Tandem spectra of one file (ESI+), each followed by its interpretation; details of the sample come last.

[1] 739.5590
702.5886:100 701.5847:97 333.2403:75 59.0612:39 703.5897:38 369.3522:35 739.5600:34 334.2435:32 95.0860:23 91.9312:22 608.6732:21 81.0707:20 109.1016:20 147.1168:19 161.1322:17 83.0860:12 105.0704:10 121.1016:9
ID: Fragments with one fitting formula: 121.1016 C9H13+, 109.1016 C8H13+, 105.0704 C8H9+, 95.0860 C7H11+, 83.0860 C6H11+, 81.0707 C6H9+, 59.0612 C2H7N2+. No formula scored well. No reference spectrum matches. Retention time: 960 s.

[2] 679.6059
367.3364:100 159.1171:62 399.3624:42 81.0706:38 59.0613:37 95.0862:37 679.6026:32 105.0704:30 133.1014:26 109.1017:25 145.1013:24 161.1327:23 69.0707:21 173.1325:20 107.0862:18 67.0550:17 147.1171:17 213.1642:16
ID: Fragments with one fitting formula: 159.1171 C12H15+, 147.1171 C11H15+, 145.1013 C11H13+, 133.1014 C10H13+, 109.1017 C8H13+, 107.0862 C8H11+, 105.0704 C8H9+, 95.0862 C7H11+, 81.0706 C6H9+, 69.0707 C5H9+, 67.0550 C5H7+, 59.0613 C2H7N2+. Ranked ion formulas (unconfirmed): C46H79O3+, score 0.41. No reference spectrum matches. Retention time: 1003 s.

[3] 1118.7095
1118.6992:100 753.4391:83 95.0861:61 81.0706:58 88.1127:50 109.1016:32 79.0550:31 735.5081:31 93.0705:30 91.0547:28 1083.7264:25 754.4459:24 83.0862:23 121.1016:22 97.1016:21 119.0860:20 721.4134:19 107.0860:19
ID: Fragments with one fitting formula: 121.1016 C9H13+, 119.0860 C9H11+, 109.1016 C8H13+, 107.0860 C8H11+, 97.1016 C7H13+, 95.0861 C7H11+, 93.0705 C7H9+, 91.0547 C7H7+, 88.1127 C5H14N+, 83.0862 C6H11+, 81.0706 C6H9+, 79.0550 C6H7+. No formula scored well. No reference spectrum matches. Retention time: 861 s.

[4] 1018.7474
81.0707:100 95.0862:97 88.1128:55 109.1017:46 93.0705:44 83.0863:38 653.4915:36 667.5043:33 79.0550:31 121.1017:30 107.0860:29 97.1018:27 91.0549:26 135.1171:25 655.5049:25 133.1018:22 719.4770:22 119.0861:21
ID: Fragments with one fitting formula: 135.1171 C10H15+, 133.1018 C10H13+, 121.1017 C9H13+, 119.0861 C9H11+, 109.1017 C8H13+, 107.0860 C8H11+, 97.1018 C7H13+, 95.0862 C7H11+, 93.0705 C7H9+, 91.0549 C7H7+, 88.1128 C5H14N+, 83.0863 C6H11+, 81.0707 C6H9+, 79.0550 C6H7+. No formula scored well. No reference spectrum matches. Retention time: 875 s.

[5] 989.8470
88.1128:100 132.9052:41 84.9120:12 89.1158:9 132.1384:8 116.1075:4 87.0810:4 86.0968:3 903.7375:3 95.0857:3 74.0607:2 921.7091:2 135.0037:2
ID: Fragments with one fitting formula: 132.1384 C7H18NO+, 88.1128 C5H14N+. No formula scored well. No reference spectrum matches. Retention time: 974 s.

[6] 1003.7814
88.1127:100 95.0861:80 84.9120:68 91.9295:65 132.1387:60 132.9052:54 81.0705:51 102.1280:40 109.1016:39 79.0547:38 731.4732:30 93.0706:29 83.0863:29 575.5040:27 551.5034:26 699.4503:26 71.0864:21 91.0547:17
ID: Fragments with one fitting formula: 132.1387 C7H18NO+, 109.1016 C8H13+, 102.1280 C6H16N+, 95.0861 C7H11+, 93.0706 C7H9+, 91.0547 C7H7+, 88.1127 C5H14N+, 83.0863 C6H11+, 81.0705 C6H9+, 79.0547 C6H7+, 71.0864 C5H11+. No formula scored well. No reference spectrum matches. Retention time: 915 s.

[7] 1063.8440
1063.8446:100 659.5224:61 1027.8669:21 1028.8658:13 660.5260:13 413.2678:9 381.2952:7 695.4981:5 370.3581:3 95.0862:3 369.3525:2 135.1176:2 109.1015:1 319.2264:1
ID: Losses from the precursor: HCl to 1027.8669. Fragments with one fitting formula: 95.0862 C7H11+. No formula scored well. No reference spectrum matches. Retention time: 1037 s.

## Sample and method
Source: Homo sapiens
MS platform: Q-Exactive
Preparation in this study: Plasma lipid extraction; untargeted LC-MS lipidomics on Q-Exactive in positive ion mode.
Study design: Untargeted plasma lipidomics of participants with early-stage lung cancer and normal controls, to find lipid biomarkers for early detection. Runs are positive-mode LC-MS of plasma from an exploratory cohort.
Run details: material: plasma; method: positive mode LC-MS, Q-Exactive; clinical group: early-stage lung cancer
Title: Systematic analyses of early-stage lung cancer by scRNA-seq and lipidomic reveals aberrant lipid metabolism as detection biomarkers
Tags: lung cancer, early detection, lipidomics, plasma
